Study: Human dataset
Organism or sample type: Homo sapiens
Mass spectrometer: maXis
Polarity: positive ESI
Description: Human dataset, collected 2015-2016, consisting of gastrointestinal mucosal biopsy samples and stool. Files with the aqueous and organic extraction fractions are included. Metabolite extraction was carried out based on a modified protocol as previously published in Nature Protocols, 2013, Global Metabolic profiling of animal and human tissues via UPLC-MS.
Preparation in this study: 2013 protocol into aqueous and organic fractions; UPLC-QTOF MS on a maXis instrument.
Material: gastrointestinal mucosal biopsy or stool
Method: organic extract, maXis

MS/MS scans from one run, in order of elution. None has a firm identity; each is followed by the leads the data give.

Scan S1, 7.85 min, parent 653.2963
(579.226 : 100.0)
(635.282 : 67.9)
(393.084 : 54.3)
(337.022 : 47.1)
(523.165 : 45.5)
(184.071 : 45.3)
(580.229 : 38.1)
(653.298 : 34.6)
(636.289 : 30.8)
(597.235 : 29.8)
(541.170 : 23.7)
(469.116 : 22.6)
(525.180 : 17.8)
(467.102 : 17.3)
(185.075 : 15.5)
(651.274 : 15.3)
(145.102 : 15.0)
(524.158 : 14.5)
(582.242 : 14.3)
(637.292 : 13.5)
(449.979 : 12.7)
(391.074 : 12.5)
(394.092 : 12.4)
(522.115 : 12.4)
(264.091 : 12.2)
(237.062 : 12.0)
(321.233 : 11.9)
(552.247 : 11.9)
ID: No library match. Tentative formulas, best first: C37H41N4O7+ 0.18. Mass differences fit C4H8 to 597.235. By mass alone: 145.102 C11H13+.

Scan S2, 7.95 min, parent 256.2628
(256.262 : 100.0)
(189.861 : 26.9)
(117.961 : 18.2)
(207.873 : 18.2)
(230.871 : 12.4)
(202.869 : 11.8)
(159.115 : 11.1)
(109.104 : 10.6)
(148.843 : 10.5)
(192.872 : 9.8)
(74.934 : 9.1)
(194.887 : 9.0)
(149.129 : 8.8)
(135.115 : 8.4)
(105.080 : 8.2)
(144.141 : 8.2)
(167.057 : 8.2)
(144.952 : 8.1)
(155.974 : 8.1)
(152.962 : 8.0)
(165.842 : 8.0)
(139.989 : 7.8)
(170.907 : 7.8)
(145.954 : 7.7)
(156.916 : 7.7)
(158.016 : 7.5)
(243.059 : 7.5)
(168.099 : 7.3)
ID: Ion formula probably C16H34NO+. This scan alone may not settle the call. Much of the strong signal is not assigned to this ion.

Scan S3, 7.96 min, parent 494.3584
(322.345 : 100.0) [C22H44N+]
(340.356 : 41.9) [C22H46NO+]
(184.072 : 28.1) [C5H15NO4P+]
(323.350 : 23.2)
(104.110 : 14.6)
(494.360 : 12.3) [C25H53NO6P+ precursor]
(335.219 : 11.7)
(341.357 : 11.2)
(98.983 : 9.5) [H4O4P+]
(262.936 : 9.5)
(329.252 : 8.9)
(337.023 : 8.7)
(212.891 : 8.5)
(340.906 : 8.4)
(173.019 : 8.3)
(364.117 : 8.3)
(317.865 : 8.2)
(96.093 : 8.0)
(260.813 : 8.0)
(366.149 : 8.0)
(449.811 : 8.0)
(379.323 : 7.9) [C24H43O3+]
(323.382 : 7.8)
(375.049 : 7.8)
(478.322 : 7.8)
(155.029 : 7.7)
(198.052 : 7.7) [C5H13NO5P+]
(203.014 : 7.7)
ID: Ion formula probably C25H53NO6P+.

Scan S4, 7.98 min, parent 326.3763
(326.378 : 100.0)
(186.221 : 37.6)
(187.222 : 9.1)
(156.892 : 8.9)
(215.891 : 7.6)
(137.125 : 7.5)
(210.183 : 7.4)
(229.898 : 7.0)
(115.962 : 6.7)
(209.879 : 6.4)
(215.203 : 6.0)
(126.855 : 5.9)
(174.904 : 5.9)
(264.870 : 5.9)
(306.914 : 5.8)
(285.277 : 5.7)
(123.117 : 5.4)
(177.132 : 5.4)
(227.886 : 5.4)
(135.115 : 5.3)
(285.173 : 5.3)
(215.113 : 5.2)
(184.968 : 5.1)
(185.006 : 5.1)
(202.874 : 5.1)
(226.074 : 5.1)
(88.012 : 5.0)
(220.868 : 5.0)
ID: [M]+ of C22H48N; a weak lead is Didecyl-dimethylammonium, CCCCCCCCCC[N+](C)(C)CCCCCCCCCC or something close to it.

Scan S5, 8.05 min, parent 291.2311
(179.106 : 100.0) [C11H15O2+]
(117.958 : 13.0)
(156.891 : 12.8)
(233.151 : 11.7)
(161.099 : 11.4)
(235.173 : 10.6)
(95.053 : 9.6)
(223.155 : 8.7)
(123.120 : 8.6)
(115.965 : 8.1)
(170.004 : 8.0)
(180.137 : 8.0)
(133.066 : 7.9) [C9H9O+]
(207.901 : 7.9)
(105.068 : 7.2)
(174.996 : 7.2)
(98.985 : 6.8)
(270.882 : 6.8)
(211.943 : 6.7)
(149.074 : 6.6)
(163.111 : 6.6) [C11H15O+]
(212.903 : 6.6)
(181.115 : 6.5)
(196.073 : 6.5)
(101.080 : 6.4)
(133.973 : 6.4)
(138.984 : 6.4)
(193.007 : 6.4)
ID: Ion formula probably C19H31O2+.

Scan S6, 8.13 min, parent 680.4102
(184.072 : 100.0) [C5H15NO4P+]
(495.403 : 81.2) [C30H55O5+]
(496.406 : 31.9)
(109.101 : 28.3) [C8H13+]
(267.266 : 19.5) [C18H35O+]
(185.077 : 16.4)
(155.106 : 15.3) [C9H15O2+]
(678.482 : 14.6)
(242.139 : 14.5) [C12H20NO4+]
(497.407 : 8.9)
(155.013 : 8.5)
(555.095 : 8.1)
(229.194 : 7.5) [C17H25+]
(412.443 : 7.5)
(258.149 : 7.1)
(381.750 : 7.0)
(237.029 : 6.8)
(163.076 : 6.6) [C10H11O2+]
(328.240 : 6.6)
(596.291 : 6.6)
(111.078 : 6.4)
(186.075 : 6.4)
(622.032 : 6.3)
(408.858 : 6.2)
(198.111 : 6.0)
(169.103 : 5.9)
(308.948 : 5.8)
(495.927 : 5.8)
ID: Tentatively the lipid PS 27:1;O (C33H62NO11P, [M+H]+).

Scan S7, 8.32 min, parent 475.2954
(251.046 : 100.0) [C12H12O4P+]
(307.108 : 93.0) [C16H20O4P+]
(363.171 : 73.6) [C20H28O4P+]
(364.172 : 30.8)
(308.111 : 17.7)
(252.049 : 14.1)
(419.235 : 11.1) [C24H36O4P+]
(251.081 : 8.8)
(363.280 : 4.6)
(147.114 : 4.3)
(365.169 : 4.3)
(253.052 : 4.1)
(309.114 : 4.0)
(420.258 : 3.7)
(179.106 : 3.3)
(299.284 : 3.3)
(358.017 : 3.2)
(431.709 : 3.2)
(278.116 : 3.1)
ID: Likely formula C28H43O4P ([M+H]+, ion C28H44O4P+). Likely class: Organic phosphoric acids and derivatives.
Structure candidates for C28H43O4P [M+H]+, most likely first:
- bis(2,4-ditert-butylphenyl) hydrogen phosphate, CC(C)(C)c1ccc(OP(=O)(O)Oc2ccc(C(C)(C)C)cc2C(C)(C)C)c(C(C)(C)C)c1 (30%)
- bis(2,6-ditert-butylphenyl) hydrogen phosphate, CC(C)(C)c1cccc(C(C)(C)C)c1OP(=O)(O)Oc1c(C(C)(C)C)cccc1C(C)(C)C (7%)
- CC(C)(C)CC(C)(C)c1ccc(OP(=O)(O)Oc2ccc(C(C)(C)CC(C)(C)C)cc2)cc1 (4%)
- bis(3,5-ditert-butylphenyl) hydrogen phosphate, CC(C)(C)c1cc(OP(=O)(O)Oc2cc(C(C)(C)C)cc(C(C)(C)C)c2)cc(C(C)(C)C)c1 (3%)
- other (56%)

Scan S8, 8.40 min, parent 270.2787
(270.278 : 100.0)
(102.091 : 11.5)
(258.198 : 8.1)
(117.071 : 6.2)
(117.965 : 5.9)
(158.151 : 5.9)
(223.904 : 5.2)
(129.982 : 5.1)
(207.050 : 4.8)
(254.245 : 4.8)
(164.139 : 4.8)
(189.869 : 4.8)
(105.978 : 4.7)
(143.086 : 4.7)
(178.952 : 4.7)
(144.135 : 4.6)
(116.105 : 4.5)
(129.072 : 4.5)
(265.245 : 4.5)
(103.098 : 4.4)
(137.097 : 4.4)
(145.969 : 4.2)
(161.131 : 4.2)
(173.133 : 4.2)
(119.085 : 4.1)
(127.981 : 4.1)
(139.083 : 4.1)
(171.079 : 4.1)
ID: Ion formula probably C17H36NO+.

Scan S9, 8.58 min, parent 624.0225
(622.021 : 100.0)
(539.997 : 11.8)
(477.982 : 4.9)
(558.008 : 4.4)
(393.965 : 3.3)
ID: Reads as inorganic or metal-containing ion. This scan alone may not settle the call.

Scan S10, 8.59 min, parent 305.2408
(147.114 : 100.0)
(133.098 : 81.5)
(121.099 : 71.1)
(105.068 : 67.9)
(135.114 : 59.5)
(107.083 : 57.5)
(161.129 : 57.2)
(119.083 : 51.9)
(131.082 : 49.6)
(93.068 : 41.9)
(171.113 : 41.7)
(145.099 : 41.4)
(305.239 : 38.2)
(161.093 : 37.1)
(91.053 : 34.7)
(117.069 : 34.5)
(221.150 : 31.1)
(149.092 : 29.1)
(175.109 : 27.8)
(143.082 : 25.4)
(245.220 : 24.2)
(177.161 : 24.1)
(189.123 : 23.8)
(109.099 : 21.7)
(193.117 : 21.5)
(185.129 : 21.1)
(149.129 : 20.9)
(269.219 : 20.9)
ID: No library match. No confident formula. Mass differences fit 2 H2O to 269.219, C2H4O2 to 245.220.

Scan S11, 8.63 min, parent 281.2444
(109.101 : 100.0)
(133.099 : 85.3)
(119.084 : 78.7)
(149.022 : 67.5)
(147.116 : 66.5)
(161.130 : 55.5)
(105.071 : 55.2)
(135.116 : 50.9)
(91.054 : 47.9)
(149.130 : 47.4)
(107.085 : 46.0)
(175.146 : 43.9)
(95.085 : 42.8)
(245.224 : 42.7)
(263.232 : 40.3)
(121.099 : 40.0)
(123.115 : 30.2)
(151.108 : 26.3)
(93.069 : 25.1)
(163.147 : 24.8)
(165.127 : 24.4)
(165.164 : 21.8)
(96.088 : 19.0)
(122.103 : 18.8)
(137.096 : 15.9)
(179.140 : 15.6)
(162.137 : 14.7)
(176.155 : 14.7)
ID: The ion is C18H33O2+. This scan alone may not settle the call. Much of the strong signal is not assigned to this ion.

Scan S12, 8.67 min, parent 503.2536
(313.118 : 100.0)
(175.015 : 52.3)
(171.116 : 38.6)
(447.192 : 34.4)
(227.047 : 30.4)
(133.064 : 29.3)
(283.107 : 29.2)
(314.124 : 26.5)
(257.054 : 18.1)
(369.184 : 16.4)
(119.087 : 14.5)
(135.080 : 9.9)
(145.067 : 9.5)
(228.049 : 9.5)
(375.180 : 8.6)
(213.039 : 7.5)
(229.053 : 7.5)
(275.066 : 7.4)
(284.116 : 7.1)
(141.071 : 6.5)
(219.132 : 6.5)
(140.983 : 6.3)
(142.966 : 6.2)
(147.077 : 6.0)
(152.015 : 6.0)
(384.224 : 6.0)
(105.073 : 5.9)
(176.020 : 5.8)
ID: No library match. No confident formula. Mass differences fit C4H8 to 447.192. By mass alone: 141.071 C11H9+.

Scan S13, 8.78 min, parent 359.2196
(341.209 : 100.0) [C22H29O3+]
(201.092 : 58.3) [C13H13O2+]
(299.197 : 44.2)
(257.153 : 42.9) [C17H21O2+]
(342.218 : 29.3)
(298.191 : 25.0)
(283.170 : 17.9) [C19H23O2+]
(187.075 : 16.7) [C12H11O2+]
(311.164 : 16.2) [C20H23O3+]
(255.176 : 15.7) [C18H23O+]
(326.185 : 14.7)
(297.182 : 14.6)
(190.977 : 13.1)
(185.039 : 12.9)
(137.113 : 12.6)
(121.027 : 12.4)
(321.237 : 11.7)
(121.101 : 11.2) [C9H13+]
(203.009 : 11.1)
(278.880 : 11.1)
(295.206 : 11.1) [C21H27O+]
(172.021 : 10.9)
(189.026 : 10.9)
(271.208 : 10.9) [C19H27O+]
(324.756 : 10.9)
(237.991 : 10.7)
(139.041 : 10.6)
(261.102 : 10.6)
ID: Likely formula C22H30O4 ([M+H]+, ion C22H31O4+).
Structure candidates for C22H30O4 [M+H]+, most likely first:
- Canrenoic acid, CC12CCC(=O)C=C1C=CC1C2CCC2(C)C1CCC2(O)CCC(=O)O (11%)
- delta(9)-Tetrahydrocannabinolic acid, CCCCCc1cc2c(c(O)c1C(=O)O)C1C=C(C)CCC1C(C)(C)O2 (4%)
- other (85%)

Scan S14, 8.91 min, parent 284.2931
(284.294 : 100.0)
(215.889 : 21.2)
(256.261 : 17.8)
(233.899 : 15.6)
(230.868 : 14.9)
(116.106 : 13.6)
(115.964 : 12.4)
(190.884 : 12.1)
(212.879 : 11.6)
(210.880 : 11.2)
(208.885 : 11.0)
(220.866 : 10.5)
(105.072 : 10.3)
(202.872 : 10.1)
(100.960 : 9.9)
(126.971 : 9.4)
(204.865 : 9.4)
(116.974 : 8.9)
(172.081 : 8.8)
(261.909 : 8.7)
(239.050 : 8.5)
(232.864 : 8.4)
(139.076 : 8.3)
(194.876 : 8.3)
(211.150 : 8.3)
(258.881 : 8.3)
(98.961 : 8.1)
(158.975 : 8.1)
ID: Ion formula probably C18H38NO+. This scan alone may not settle the call. Much of the strong signal is not assigned to this ion.

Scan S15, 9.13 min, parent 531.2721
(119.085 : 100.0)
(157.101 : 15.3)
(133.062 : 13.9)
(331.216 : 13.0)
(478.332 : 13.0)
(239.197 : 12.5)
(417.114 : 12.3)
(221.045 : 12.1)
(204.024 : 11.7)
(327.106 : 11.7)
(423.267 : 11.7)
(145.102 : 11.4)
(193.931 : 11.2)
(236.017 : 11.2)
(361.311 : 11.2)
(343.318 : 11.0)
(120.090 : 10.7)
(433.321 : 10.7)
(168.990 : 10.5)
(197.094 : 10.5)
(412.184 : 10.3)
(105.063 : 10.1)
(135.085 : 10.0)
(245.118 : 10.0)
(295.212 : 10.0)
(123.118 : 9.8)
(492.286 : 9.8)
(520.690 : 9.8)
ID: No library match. No confident formula. By mass alone: 157.101 C12H13+, 145.102 C11H13+, 123.118 C9H15+.

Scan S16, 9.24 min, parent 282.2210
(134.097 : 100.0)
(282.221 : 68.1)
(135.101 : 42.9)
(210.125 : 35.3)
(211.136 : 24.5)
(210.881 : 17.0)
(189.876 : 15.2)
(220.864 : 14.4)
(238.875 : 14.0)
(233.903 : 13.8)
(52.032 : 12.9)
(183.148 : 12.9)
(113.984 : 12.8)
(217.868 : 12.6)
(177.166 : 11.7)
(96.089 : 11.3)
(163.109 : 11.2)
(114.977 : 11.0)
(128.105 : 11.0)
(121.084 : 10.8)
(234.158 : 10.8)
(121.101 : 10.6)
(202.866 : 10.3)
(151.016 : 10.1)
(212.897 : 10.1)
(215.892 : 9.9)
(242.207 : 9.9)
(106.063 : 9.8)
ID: Ion formula probably C20H28N+. Much of the strong signal is not assigned to this ion.

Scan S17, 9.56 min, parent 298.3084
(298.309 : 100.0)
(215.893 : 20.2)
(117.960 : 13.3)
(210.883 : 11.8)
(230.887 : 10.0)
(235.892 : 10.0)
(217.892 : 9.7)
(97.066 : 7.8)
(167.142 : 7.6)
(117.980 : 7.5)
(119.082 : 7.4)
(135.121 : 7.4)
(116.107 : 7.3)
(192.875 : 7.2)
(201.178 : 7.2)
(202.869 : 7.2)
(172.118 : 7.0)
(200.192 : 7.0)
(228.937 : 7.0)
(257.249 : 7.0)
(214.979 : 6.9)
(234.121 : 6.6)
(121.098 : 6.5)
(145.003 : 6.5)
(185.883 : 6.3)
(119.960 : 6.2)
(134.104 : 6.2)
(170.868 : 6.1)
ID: Ion formula probably C19H40NO+. This scan alone may not settle the call.

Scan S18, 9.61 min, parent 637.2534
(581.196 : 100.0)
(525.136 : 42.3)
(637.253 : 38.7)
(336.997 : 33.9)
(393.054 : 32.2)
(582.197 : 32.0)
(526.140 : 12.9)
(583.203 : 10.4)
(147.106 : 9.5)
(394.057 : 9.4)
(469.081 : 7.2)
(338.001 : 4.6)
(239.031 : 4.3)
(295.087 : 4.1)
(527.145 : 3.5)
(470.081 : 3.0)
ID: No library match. No confident formula. Mass differences fit C4H8 to 581.196.

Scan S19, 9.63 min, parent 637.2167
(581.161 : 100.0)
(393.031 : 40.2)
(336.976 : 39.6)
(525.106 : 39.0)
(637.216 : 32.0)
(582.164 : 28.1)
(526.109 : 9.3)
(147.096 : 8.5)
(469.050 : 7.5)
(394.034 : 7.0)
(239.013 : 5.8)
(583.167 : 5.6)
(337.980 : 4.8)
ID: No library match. Tentative formulas, best first: C31H38N2NaO9S+ 0.10.
